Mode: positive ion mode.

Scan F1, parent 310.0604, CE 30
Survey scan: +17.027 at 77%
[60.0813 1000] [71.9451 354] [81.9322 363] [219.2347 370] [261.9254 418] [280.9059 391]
Reads as inorganic or metal-containing ion. Estimated probability 0.65. RT = 26.3 min

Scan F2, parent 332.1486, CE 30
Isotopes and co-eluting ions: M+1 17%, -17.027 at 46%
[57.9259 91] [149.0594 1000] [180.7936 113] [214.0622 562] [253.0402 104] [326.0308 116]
Best ion formula, uncertain: C18H22NO5+. Estimated probability 0.81. RT = 26.3 min.
Annotated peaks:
  214.0622 C13H10O3+•
  149.0594 C9H9O2+

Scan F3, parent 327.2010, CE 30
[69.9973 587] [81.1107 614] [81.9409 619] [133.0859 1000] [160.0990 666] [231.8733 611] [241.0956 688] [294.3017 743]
Tentatively heptaethylene glycol, OCCOCCOCCOCCOCCOCCOCCO (C14H30O8, [M+H]+). Much of the strong signal is not assigned to this ion. The spectrum may be mixed. RT = 26.3 min

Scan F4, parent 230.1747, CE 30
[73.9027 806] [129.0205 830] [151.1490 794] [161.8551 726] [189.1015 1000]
Best ion formula, uncertain: C12H24NO3+. The spectrum may be mixed. RT = 26.3 min

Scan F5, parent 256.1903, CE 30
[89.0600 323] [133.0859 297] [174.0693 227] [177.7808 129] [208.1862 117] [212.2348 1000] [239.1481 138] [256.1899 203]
Best ion formula, uncertain: C14H26NO3+. This spectrum alone may not be enough to confirm it. Much of the strong signal is not assigned to this ion. The spectrum may be mixed. RT = 26.4 min

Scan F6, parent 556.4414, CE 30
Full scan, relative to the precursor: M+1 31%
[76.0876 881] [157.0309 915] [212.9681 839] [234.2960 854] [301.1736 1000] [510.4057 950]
Best ion formula, uncertain: C28H62NO9+. A better scan would help confirm this. Much of the strong signal is not assigned to this ion. RT = 26.3 min

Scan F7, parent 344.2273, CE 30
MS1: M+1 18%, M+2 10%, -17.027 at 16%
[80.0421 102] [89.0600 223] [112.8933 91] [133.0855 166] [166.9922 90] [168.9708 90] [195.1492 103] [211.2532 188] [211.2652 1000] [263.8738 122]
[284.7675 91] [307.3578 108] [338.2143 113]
Best ion formula, uncertain: C14H34NO8+. Much of the strong signal is not assigned to this ion. RT = 26.3 min

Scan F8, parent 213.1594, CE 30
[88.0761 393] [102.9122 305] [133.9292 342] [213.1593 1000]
Ion C11H21N2O2+, likely [M+H]+ of C11H20N2O2; structure open. The spectrum may be mixed. RT = 26.3 min

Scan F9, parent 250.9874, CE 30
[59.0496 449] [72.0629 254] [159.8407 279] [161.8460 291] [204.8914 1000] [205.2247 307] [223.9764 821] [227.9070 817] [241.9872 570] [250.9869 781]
Reads as inorganic or metal-containing ion. Estimated probability 0.80. The spectrum may be mixed. RT = 26.3 min

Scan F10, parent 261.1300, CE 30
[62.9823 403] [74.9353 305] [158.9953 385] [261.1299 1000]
Best ion formula, uncertain: C10H22NaO6+. This ion alone may not settle the call. The spectrum may be mixed. RT = 26.3 min

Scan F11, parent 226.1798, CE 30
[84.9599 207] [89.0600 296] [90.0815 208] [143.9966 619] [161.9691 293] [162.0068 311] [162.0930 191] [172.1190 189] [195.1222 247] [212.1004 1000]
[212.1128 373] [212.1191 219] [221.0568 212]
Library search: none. No confident formula. By mass alone: 89.0600 C4H9O2+. The spectrum may be mixed. RT = 26.3 min

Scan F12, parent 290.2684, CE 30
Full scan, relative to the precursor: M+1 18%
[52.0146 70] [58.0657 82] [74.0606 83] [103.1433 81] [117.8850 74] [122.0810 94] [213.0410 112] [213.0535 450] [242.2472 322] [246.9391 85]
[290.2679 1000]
Best ion formula, uncertain: C16H36NO3+. A better scan would help confirm this. RT = 26.4 min

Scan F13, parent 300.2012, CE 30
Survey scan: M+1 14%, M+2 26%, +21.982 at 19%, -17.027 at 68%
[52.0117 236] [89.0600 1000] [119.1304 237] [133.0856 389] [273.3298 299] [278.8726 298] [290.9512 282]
Best ion formula, uncertain: C12H30NO7+. Estimated probability 0.58. RT = 26.3 min.
Possible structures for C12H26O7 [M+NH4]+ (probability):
  Hexaethylene glycol, OCCOCCOCCOCCOCCOCCO 0.47
  not listed 0.53
Annotated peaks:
  133.0856 C6H13O3+
  89.0600 C4H9O2+

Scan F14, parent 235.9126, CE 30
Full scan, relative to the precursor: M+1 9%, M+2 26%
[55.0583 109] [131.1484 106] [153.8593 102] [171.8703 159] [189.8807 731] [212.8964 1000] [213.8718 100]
Reads as inorganic or metal-containing ion. Estimated probability 0.80. RT = 26.3 min

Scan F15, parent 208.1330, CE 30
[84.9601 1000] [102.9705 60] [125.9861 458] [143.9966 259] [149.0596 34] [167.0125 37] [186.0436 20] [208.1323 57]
Best ion formula, uncertain: C12H18NO2+. This spectrum alone may not be enough to confirm it. Much of the strong signal is not assigned to this ion. The spectrum may be mixed. RT = 26.3 min

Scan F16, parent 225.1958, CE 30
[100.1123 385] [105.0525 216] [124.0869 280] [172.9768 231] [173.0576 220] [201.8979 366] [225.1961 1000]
Tentatively Dicyclohexylurea, O=C(NC1CCCCC1)NC1CCCCC1 (C13H24N2O, [M+H]+). The spectrum may be mixed. RT = 26.4 min

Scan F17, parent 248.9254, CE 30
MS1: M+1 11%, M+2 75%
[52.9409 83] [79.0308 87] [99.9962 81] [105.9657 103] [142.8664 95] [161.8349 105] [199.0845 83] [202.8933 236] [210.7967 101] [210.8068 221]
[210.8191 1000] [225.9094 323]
Reads as inorganic or metal-containing ion. Estimated probability 0.65. RT = 26.3 min

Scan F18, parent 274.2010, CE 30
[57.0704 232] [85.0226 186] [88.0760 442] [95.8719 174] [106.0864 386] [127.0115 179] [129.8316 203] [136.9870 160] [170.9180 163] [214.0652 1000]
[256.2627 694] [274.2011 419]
Best ion formula, uncertain: C14H28NO4+. This spectrum alone may not be enough to confirm it. The spectrum may be mixed. RT = 26.4 min

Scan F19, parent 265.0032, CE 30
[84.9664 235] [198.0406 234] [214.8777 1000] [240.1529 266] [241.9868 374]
Reads as inorganic or metal-containing ion. Estimated probability 0.65. The spectrum may be mixed. RT = 26.3 min

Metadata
Acquired on: Thermo Q Exactive HF-X Orbitrap
Study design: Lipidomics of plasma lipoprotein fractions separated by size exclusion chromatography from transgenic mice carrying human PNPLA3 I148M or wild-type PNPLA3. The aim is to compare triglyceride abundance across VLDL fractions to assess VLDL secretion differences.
Run type: pooled QC
Method: reversed phase C30, polarity switching
Sample metadata: chromatography: Reversed phase; Thermo Accucore C30 (150 x 2.1 mm, 2.6 µm); sample source: Plasma VLDL Fraction; sec fraction: QC Pool
Project: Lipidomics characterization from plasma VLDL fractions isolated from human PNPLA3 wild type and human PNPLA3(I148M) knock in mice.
